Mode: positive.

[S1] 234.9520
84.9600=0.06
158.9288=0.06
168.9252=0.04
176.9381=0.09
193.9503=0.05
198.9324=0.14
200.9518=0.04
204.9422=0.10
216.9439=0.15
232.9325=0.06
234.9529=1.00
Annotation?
Likely inorganic or metal-containing ion. Confidence 0.80. Elutes at 0.1 min.

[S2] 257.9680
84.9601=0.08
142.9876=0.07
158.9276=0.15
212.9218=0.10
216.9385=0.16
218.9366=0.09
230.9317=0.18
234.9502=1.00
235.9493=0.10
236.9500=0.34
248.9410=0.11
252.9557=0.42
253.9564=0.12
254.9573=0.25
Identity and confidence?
Likely inorganic or metal-containing ion. Confidence 0.80. Elutes at 0.2 min.

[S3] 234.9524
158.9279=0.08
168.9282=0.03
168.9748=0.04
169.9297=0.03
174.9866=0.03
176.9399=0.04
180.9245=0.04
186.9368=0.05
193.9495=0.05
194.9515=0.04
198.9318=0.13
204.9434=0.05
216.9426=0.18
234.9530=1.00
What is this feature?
Likely inorganic or metal-containing ion. Confidence 0.80. Elutes at 0.2 min.

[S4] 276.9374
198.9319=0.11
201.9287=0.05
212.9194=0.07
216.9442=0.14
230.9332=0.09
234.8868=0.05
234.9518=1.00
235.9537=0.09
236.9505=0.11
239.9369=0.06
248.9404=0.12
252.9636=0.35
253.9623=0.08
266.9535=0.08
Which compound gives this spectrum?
Likely inorganic or metal-containing ion. Confidence 0.80. Elutes at 0.3 min.

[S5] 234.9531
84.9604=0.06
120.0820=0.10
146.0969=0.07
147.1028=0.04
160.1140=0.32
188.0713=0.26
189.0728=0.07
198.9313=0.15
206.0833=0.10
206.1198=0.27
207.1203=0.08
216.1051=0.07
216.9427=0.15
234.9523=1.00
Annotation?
Likely inorganic or metal-containing ion. This scan alone may not settle the call. Confidence 0.72. Elutes at 0.4 min.

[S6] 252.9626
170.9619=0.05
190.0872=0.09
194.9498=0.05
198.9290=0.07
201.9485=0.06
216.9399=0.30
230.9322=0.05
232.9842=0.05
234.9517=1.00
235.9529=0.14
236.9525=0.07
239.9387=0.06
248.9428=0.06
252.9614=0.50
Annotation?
Likely inorganic or metal-containing ion. Confidence 0.80. Elutes at 0.4 min.

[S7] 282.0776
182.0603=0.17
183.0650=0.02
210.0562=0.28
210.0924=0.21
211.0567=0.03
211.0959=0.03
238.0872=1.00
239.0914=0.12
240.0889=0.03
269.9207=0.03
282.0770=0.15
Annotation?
Likely formula C16H11NO4 ([M+H]+, ion C16H12NO4+). Confidence 0.81. Elutes at 0.5 min.
Peaks: 182.0603 C12H8NO+ (loss of C4H4O3); 210.0562 C13H8NO2+ (loss of C3H4O2); 210.0924 C14H12NO+ (loss of C2O3); 238.0872 C15H12NO2+ (loss of CO2); 282.0770 precursor

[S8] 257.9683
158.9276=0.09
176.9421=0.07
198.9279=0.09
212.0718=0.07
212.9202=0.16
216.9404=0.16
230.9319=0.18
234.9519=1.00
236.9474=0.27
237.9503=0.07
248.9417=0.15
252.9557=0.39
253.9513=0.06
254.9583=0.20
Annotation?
Likely inorganic or metal-containing ion. Confidence 0.80. Elutes at 0.5 min.

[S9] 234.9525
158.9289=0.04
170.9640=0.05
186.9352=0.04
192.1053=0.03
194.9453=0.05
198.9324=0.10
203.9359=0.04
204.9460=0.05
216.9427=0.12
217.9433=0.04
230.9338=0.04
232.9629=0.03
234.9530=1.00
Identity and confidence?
Likely inorganic or metal-containing ion. Confidence 0.80. Elutes at 0.5 min.

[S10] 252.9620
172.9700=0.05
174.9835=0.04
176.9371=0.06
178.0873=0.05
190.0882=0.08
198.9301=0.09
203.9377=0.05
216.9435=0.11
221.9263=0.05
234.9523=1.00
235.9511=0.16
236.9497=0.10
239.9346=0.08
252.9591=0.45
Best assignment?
Likely inorganic or metal-containing ion. Confidence 0.80. Elutes at 0.5 min.

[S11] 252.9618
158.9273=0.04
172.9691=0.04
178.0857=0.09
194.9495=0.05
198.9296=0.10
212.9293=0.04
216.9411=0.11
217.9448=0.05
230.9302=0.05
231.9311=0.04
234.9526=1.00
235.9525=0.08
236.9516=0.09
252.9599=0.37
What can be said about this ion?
Likely inorganic or metal-containing ion. Confidence 0.80. Elutes at 0.5 min.

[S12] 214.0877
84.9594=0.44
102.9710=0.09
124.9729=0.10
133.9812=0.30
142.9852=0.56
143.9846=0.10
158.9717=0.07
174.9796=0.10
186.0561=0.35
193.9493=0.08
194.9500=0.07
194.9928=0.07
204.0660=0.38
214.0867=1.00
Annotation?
Probably not a sample metabolite as such: calcium adduct ion, CaC9H18O3+. Confidence 0.59. Elutes at 0.5 min.

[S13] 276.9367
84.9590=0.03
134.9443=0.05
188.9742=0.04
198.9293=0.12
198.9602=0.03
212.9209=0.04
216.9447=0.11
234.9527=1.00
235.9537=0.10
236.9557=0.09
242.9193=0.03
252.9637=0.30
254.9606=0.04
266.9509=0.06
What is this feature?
Likely inorganic or metal-containing ion. Confidence 0.80. Elutes at 0.5 min.

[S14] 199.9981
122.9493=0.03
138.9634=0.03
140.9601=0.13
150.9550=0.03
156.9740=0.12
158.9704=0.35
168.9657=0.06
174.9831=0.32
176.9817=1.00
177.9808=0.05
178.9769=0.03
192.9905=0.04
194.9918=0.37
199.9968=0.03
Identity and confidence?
Likely inorganic or metal-containing ion. Confidence 0.80. Elutes at 0.6 min.

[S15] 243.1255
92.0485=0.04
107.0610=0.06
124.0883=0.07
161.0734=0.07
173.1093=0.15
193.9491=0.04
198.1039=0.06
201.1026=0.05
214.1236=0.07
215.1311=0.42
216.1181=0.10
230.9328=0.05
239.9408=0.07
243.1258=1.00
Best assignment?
Best ion formula, uncertain: C13H15N4O+. This scan alone may not settle the call. Elutes at 0.7 min.

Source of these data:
Acquired on: impact
Preparation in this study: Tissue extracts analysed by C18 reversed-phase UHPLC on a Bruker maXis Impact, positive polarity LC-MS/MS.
Run type: standard
Method: C18 RP-UHPLC positive maXis Impact
Material: standard mix
